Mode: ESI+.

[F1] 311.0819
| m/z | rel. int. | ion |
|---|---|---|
| 311.082 | 17 | C12H15N4O4S+ precursor |
| 245.104 | 11 | C12H13N4O2+ |
| 230.080 | 5 |  |
| 218.023 | 9 | C6H8N3O4S+ (piece *S(=O)(=O)Nc1cc(OC)nc(OC)n1) |
| 173.059 | 7 |  |
| 157.079 | 7 |  |
| 157.050 | 4 |  |
| 156.077 | 100 | C6H10N3O2+ (piece *Nc1cc(OC)nc(OC)n1) |
| 156.012 | 40 | C6H6NO2S+ (piece *S(=O)(=O)c1ccc(N)cc1) |
| 155.069 | 8 | C8H11O3+ |
| 154.061 | 11 | C6H8N3O2+ (piece *Nc1cc(OC)nc(OC)n1) |
| 141.053 | 5 | C7H9O3+ |
| 127.051 | 4 |  |
| 109.049 | 3 |  |
| 108.045 | 38 | C6H6NO+ |
| 92.050 | 10 | C6H6N+ (piece *c1ccc(N)cc1) |
Call: [M+H]+ of C12H14N4O4S, probably Sulfadimethoxine, COc1cc(NS(=O)(=O)c2ccc(N)cc2)nc(OC)n1. RT 227 s.
Possible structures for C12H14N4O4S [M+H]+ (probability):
- Sulfadimethoxine, COc1cc(NS(=O)(=O)c2ccc(N)cc2)nc(OC)n1, p=0.79
- sulphamoprine, COc1cc(OC)nc(NS(=O)(=O)c2ccc(N)cc2)n1, p=0.09
- Sulfadoxine, COc1ncnc(NS(=O)(=O)c2ccc(N)cc2)c1OC, p=0.05
- none of these, p=0.07

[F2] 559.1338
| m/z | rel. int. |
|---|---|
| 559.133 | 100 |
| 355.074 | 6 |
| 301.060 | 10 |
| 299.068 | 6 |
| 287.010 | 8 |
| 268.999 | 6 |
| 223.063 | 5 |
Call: Likely siloxane background ion. A better scan would help confirm this. RT 497 s.

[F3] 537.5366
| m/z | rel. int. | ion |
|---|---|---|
| 537.538 | 5 | C34H69N2O2+ precursor |
| 522.531 | 4 |  |
| 300.310 | 8 |  |
| 299.307 | 28 | C18H39N2O+ |
| 283.283 | 24 |  |
| 282.281 | 100 | C18H36NO+ |
| 281.297 | 13 | C18H37N2+ |
| 264.268 | 13 | C18H34N+ |
Call: [M+H]+ of C34H68N2O2; a weak lead is N-[2-(hexadecanoylamino)ethyl]hexadecanamide, CCCCCCCCCCCCCCCC(=O)NCCNC(=O)CCCCCCCCCCCCCCC or something close to it. Class: Fatty Acyls. RT 583 s.
Possible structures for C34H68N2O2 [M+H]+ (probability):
- N-[2-(hexadecanoylamino)ethyl]hexadecanamide, CCCCCCCCCCCCCCCC(=O)NCCNC(=O)CCCCCCCCCCCCCCC, p=0.67
- none of these, p=0.33

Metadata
MS platform: impact
Run type: blank
